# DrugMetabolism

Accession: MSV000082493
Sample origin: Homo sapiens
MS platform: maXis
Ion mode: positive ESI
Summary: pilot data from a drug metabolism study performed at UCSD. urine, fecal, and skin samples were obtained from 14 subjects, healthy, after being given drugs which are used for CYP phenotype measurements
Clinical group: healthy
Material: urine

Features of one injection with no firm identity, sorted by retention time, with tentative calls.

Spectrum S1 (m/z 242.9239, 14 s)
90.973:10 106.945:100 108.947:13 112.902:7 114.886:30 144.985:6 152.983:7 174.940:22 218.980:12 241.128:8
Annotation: Reads as inorganic or metal-containing ion. This scan alone may not settle the call.

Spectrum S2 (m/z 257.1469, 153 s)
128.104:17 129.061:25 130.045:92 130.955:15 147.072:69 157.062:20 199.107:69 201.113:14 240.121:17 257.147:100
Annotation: Losses from the precursor: NH3 to 240.121, C5H7NO3 to 128.104. Tentative composition C12H21N2O4+. This scan alone may not settle the call.

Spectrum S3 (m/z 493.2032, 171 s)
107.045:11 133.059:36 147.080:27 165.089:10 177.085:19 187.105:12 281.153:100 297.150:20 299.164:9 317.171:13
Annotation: Losses from the precursor: C6H8O6 to 317.171. Likely formula C25H32O10 ([M+H]+, ion C25H33O10+). This scan alone may not settle the call.

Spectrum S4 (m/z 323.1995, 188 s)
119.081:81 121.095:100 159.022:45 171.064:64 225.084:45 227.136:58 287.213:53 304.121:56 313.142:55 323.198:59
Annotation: Small ions: 121.095 C4H13N2O2+. Formula: undetermined. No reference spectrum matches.

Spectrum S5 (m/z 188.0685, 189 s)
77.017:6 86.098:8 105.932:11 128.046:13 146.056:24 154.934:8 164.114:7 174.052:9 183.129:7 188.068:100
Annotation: Losses from the precursor: C2H4O2 to 128.046. The ion is C11H10NO2+. This scan alone may not settle the call.
